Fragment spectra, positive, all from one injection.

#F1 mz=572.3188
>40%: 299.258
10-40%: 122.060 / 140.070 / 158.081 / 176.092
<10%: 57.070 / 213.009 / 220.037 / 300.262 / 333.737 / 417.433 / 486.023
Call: By mass alone: 158.081 C7H12NO3+, 140.070 C7H10NO2+, 122.060 C7H8NO+, 57.070 C4H9+. It comes off at 342 s.

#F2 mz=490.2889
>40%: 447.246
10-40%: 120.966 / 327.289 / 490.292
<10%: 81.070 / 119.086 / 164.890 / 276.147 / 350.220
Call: Tentatively the lipid LPE 17:0 (C22H46NO7P, [M+Na]+). Confidence 0.91. It comes off at 383 s.
Peaks: 490.292 = C22H46NNaO7P+ (precursor); 447.246 = C20H41NaO7P+ loss of C2H5N; 327.289 = C20H39O3+; 119.086 = C9H11+; 81.070 = C6H9+

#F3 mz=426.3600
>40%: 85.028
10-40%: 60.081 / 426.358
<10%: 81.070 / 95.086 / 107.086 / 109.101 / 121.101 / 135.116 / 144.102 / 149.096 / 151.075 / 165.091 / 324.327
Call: By mass alone: 149.096 C10H13O+, 109.101 C8H13+, 95.086 C7H11+, 85.028 C4H5O2+, 81.070 C6H9+, 60.081 C3H10N+. Commonly read as 85.028 (the acylcarnitine marker), though other structures fit. It comes off at 408 s.

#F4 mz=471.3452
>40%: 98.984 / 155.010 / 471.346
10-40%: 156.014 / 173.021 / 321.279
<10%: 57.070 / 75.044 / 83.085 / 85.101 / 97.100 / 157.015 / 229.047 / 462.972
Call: By mass alone: 85.101 C6H13+, 83.085 C6H11+, 75.044 C3H7O2+, 57.070 C4H9+. It comes off at 408 s.

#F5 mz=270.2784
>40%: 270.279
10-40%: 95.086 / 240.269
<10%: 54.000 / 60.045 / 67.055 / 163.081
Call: Tentative composition C17H36NO+. Confidence 0.82. It comes off at 337 s.
Candidates for C17H35NO [M+H]+, with the chance of each: 0.11 1-deoxymethyl-3-dehydrosphinganine, CCCCCCCCCCCCCCCC(=O)CN; 0.89 none of these
Peaks: 270.279 = C17H36NO+ (precursor); 240.269 = C16H34N+ loss of CH2O; 95.086 = C7H11+; 67.055 = C5H7+; 60.045 = C2H6NO+

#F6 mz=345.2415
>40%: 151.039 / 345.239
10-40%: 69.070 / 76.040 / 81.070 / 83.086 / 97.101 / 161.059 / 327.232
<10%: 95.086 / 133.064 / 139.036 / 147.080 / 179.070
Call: Losses from the precursor: H2O to 327.232. By mass alone: 97.101 C7H13+, 95.086 C7H11+, 83.086 C6H11+, 81.070 C6H9+, 76.040 C2H6NO2+, 69.070 C5H9+. It comes off at 411 s.

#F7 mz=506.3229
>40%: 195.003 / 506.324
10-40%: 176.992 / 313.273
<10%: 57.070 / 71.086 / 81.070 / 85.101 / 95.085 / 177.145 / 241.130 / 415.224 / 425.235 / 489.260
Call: Ion formula C30H45NNaO4+; adduct and structure open. Another ion of the same compound would help confirm this. It comes off at 387 s.

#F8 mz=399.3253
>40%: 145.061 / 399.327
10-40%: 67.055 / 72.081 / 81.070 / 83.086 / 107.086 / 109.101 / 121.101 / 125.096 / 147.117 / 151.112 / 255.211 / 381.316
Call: Ion formula C27H43O2+; adduct and structure open. Confidence 0.93. It comes off at 358 s.
Peaks: 399.327 = C27H43O2+ (precursor); 381.316 = C27H41O+ loss of H2O; 255.211 = C19H27+; 151.112 = C10H15O+; 147.117 = C11H15+; 125.096 = C8H13O+; 121.101 = C9H13+; 109.101 = C8H13+; 107.086 = C8H11+; 83.086 = C6H11+; 81.070 = C6H9+; 67.055 = C5H7+

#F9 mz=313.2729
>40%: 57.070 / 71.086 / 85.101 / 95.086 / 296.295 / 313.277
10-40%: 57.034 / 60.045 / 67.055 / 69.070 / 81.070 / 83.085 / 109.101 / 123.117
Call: By mass alone: 123.117 C9H15+, 109.101 C8H13+, 95.086 C7H11+, 85.101 C6H13+, 83.085 C6H11+, 81.070 C6H9+, 71.086 C5H11+, 69.070 C5H9+, 67.055 C5H7+, 60.045 C2H6NO+, 57.070 C4H9+, 57.034 C3H5O+. It comes off at 359 s.

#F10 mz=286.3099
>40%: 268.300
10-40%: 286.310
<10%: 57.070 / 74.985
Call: Likely formula C18H39NO ([M+H]+, ion C18H40NO+). Confidence 0.87. It comes off at 384 s.
Peaks: 286.310 = C18H40NO+ (precursor); 268.300 = C18H38N+ loss of H2O; 57.070 = C4H9+

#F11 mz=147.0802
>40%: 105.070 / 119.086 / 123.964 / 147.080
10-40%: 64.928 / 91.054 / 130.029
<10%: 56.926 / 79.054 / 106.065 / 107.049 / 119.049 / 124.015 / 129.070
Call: Ion formula C10H11O+; adduct and structure open. Confidence 1.00. It comes off at 387 s.
Candidates for C10H12O2 [M+H-H2O]+, with the chance of each: 0.05 4-Isopropylbenzoic acid, CC(C)c1ccc(C(=O)O)cc1; 0.03 Thymoquinone, CC1=CC(=O)C(C(C)C)=CC1=O; 0.03 2,4,6-trimethylbenzoic acid, Cc1cc(C)c(C(=O)O)c(C)c1; 0.89 none of these
Peaks: 147.080 = C10H11O+ (precursor); 119.086 = C9H11+ loss of CO; 119.049 = C8H7O+ loss of C2H4; 107.049 = C7H7O+ loss of C3H4; 105.070 = C8H9+ loss of C2H2O; 91.054 = C7H7+ loss of C3H4O; 79.054 = C6H7+ loss of C4H4O

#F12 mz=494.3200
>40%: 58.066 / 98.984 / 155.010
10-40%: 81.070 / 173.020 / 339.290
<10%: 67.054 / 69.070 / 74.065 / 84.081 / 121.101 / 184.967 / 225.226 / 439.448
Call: By mass alone: 121.101 C9H13+, 84.081 C5H10N+, 81.070 C6H9+, 69.070 C5H9+, 67.054 C5H7+, 58.066 C3H8N+. It comes off at 384 s.

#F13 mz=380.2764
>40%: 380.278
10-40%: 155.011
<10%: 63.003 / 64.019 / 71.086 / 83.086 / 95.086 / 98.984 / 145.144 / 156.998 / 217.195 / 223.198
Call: By mass alone: 95.086 C7H11+, 83.086 C6H11+, 71.086 C5H11+, 64.019 C4H2N+. It comes off at 345 s.

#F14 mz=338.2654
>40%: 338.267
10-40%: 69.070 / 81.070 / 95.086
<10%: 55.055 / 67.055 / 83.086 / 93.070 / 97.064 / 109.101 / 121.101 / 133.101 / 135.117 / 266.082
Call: Likely formula C18H37NO3 ([M+Na]+, ion C18H37NNaO3+). Another ion of the same compound would help confirm this. Confidence 0.85. It comes off at 377 s.
Peaks: 338.267 = C18H37NNaO3+ (precursor); 135.117 = C10H15+; 133.101 = C10H13+; 121.101 = C9H13+; 109.101 = C8H13+; 97.064 = C6H9O+; 95.086 = C7H11+; 93.070 = C7H9+; 83.086 = C6H11+; 81.070 = C6H9+; 69.070 = C5H9+; 67.055 = C5H7+; 55.055 = C4H7+

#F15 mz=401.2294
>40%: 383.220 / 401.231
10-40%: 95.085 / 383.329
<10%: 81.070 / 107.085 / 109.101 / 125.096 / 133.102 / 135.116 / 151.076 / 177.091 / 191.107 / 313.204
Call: Tentative composition C22H34NaO5+. Confidence 0.84. It comes off at 359 s.
Peaks: 401.231 = C22H34NaO5+ (precursor); 383.220 = C22H32NaO4+ loss of H2O; 191.107 = C12H15O2+; 177.091 = C11H13O2+; 151.076 = C9H11O2+; 135.116 = C10H15+; 133.102 = C10H13+; 125.096 = C8H13O+; 109.101 = C8H13+; 107.085 = C8H11+; 95.085 = C7H11+; 81.070 = C6H9+

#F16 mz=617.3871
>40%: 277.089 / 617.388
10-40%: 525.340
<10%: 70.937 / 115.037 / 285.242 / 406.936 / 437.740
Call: Tentative composition C30H58NaO11+. Confidence 0.58. It comes off at 380 s.
Peaks: 617.388 = C30H58NaO11+ (precursor); 525.340 = C27H50NaO8+ loss of C3H8O3; 277.089 = C9H18NaO8+

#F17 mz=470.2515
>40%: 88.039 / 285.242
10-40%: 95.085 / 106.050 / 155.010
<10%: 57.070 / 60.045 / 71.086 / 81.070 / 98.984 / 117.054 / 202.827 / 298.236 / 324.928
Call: Tentatively the lipid LPS 14:0 (C20H40NO9P, [M+H]+). Confidence 0.58. It comes off at 330 s.
Peaks: 285.242 = C17H33O3+; 155.010 = C3H8O5P+; 117.054 = C5H9O3+; 106.050 = C3H8NO3+; 98.984 = H4O4P+; 95.085 = C7H11+; 88.039 = C3H6NO2+; 81.070 = C6H9+; 71.086 = C5H11+; 60.045 = C2H6NO+; 57.070 = C4H9+

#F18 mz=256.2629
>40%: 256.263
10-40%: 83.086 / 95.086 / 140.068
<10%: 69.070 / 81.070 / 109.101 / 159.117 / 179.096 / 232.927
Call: Ion formula C16H34NO+; adduct and structure open. Confidence 0.92. It comes off at 361 s.
Peaks: 256.263 = C16H34NO+ (precursor); 109.101 = C8H13+; 95.086 = C7H11+; 83.086 = C6H11+; 81.070 = C6H9+; 69.070 = C5H9+

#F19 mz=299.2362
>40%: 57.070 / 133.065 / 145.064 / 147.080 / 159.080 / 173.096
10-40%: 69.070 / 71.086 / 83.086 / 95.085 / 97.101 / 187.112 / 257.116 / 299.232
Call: Tentative composition C21H31O+. Confidence 0.83. It comes off at 386 s.
Peaks: 187.112 = C13H15O+; 173.096 = C12H13O+; 159.080 = C11H11O+; 147.080 = C10H11O+; 145.064 = C10H9O+; 133.065 = C9H9O+; 97.101 = C7H13+; 95.085 = C7H11+; 83.086 = C6H11+; 71.086 = C5H11+; 69.070 = C5H9+; 57.070 = C4H9+

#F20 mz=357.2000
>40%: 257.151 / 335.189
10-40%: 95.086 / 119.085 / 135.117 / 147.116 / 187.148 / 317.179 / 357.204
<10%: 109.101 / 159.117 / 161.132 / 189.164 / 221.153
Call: By mass alone: 161.132 C12H17+, 159.117 C12H15+, 147.116 C11H15+, 135.117 C10H15+, 119.085 C9H11+, 109.101 C8H13+, 95.086 C7H11+. It comes off at 380 s.

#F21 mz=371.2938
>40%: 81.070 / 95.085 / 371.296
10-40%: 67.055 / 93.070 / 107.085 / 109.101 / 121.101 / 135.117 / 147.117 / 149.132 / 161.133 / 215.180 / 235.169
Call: Likely Methyl Deoxycholate, COC(=O)CCC(C)C1CCC2C3CCC4CC(O)CCC4(C)C3CC(O)C12C or a close isomer (C25H42O4, [M+H-2H2O]+). Confidence 0.81. It comes off at 404 s.
Candidates, with the chance of each: 0.23 Methyl Deoxycholate, COC(=O)CCC(C)C1CCC2C3CCC4CC(O)CCC4(C)C3CC(O)C12C as [M+H-2H2O]+; 0.06 COC(=O)CCC(C)C1CCC2C3C(O)CC4CC(O)CCC4(C)C3CCC12C as [M+H-2H2O]+; 0.05 COC(=O)CCC(C)C1CCC2C3CCC4C=CCCC4(C)C3CC(O)C12C as [M+H-H2O]+; 0.05 COC(=O)CCC(C)C1CCC2C3CCC4CC(O)CCC4(C)C3C(O)CC12C as [M+H-2H2O]+; 0.03 CC(CCC(=O)O)C1(C)CCC2C3C(O)CC4CC(O)CCC4(C)C3CCC21C as [M+H-2H2O]+; 0.58 none of these
Peaks: 371.296 = C25H39O2+ (precursor); 235.169 = C15H23O2+; 215.180 = C16H23+; 161.133 = C12H17+; 149.132 = C11H17+; 147.117 = C11H15+; 135.117 = C10H15+; 121.101 = C9H13+; 109.101 = C8H13+; 107.085 = C8H11+; 95.085 = C7H11+; 93.070 = C7H9+; 81.070 = C6H9+; 67.055 = C5H7+

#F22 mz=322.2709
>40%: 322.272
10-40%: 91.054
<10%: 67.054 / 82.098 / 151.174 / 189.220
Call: Tentative composition C18H37NNaO2+. Confidence 0.51. It comes off at 382 s.
Peaks: 322.272 = C18H37NNaO2+ (precursor); 91.054 = C7H7+; 67.054 = C5H7+

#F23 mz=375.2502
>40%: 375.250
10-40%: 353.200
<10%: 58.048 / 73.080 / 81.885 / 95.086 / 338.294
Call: Ion formula C21H36NaO4+; adduct and structure open. Another ion of the same compound would help confirm this. It comes off at 405 s.

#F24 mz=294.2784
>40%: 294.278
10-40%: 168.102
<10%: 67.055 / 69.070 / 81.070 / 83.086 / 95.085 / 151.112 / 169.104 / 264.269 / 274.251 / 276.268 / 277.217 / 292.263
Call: Tentative composition C19H36NO+. Confidence 0.81. It comes off at 326 s.
Candidates for C19H35NO [M+H]+, with the chance of each: 0.29 hydroxy perhexiline, OC1CCC(C(CC2CCCCN2)C2CCCCC2)CC1; 0.71 none of these
Peaks: 294.278 = C19H36NO+ (precursor); 276.268 = C19H34N+ loss of H2O; 264.269 = C18H34N+ loss of CH2O; 151.112 = C10H15O+; 95.085 = C7H11+; 83.086 = C6H11+; 81.070 = C6H9+; 69.070 = C5H9+; 67.055 = C5H7+

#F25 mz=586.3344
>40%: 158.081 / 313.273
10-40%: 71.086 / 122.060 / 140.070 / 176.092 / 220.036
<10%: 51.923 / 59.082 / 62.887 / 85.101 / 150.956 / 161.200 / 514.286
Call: Likely formula C26H52NO11P ([M+H]+, ion C26H53NO11P+). Confidence 0.70. It comes off at 368 s.
Peaks: 313.273 = C19H37O3+; 220.036 = C7H11NO5P+; 176.092 = C7H14NO4+; 158.081 = C7H12NO3+; 140.070 = C7H10NO2+; 122.060 = C7H8NO+; 85.101 = C6H13+; 71.086 = C5H11+

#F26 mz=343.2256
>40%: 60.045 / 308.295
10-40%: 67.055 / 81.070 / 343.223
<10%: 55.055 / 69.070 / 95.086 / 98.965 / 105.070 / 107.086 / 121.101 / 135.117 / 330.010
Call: By mass alone: 135.117 C10H15+, 121.101 C9H13+, 95.086 C7H11+, 81.070 C6H9+, 69.070 C5H9+, 67.055 C5H7+, 60.045 C2H6NO+, 55.055 C4H7+. It comes off at 342 s.

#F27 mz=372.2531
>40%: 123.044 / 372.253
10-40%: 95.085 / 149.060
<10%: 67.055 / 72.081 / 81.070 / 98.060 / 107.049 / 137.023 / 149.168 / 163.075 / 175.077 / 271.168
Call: Likely formula C23H33NO3 ([M+H]+, ion C23H34NO3+). Confidence 0.85. It comes off at 365 s.
Candidates for C23H33NO3 [M+H]+, with the chance of each: 0.17 O=C(C=CC=CCCCCCCCCc1ccc(O)c(O)c1)N1CCCC1 (in silico); 0.83 none of these
Peaks: 372.253 = C23H34NO3+ (precursor); 271.168 = C18H23O2+; 163.075 = C10H11O2+; 149.060 = C9H9O2+; 137.023 = C7H5O3+; 123.044 = C7H7O2+; 107.049 = C7H7O+; 98.060 = C5H8NO+; 95.085 = C7H11+; 81.070 = C6H9+; 72.081 = C4H10N+; 67.055 = C5H7+

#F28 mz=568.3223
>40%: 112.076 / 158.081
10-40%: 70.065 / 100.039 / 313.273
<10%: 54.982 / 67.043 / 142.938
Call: Ranked ion formulas (unconfirmed): C28H46N3O9+ (83% of fragment height). By mass alone: 158.081 C7H12NO3+, 112.076 C6H10NO+, 100.039 C4H6NO2+, 70.065 C4H8N+. Commonly read as 70.065 (proline immonium), though other structures fit. It comes off at 376 s.

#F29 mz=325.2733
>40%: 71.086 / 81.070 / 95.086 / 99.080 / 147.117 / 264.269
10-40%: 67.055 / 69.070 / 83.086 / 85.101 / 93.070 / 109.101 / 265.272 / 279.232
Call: Tentative composition C20H37O3+. Confidence 0.72. It comes off at 409 s.
Peaks: 279.232 = C18H31O2+ loss of C2H6O; 147.117 = C11H15+; 109.101 = C8H13+; 99.080 = C6H11O+; 95.086 = C7H11+; 93.070 = C7H9+; 85.101 = C6H13+; 83.086 = C6H11+; 81.070 = C6H9+; 71.086 = C5H11+; 69.070 = C5H9+; 67.055 = C5H7+

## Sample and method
Organism or sample type: Homo sapiens
MS platform: Q Exactive
Study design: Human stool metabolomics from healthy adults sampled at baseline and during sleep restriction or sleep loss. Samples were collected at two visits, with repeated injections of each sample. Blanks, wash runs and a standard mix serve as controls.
Extract: ethanol-water (9:1)
Method: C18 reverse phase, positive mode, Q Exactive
Time: visit 2
Material: stool
Treatment: sleep restriction/sleep loss
Project: ONR Primary - Stool
Repository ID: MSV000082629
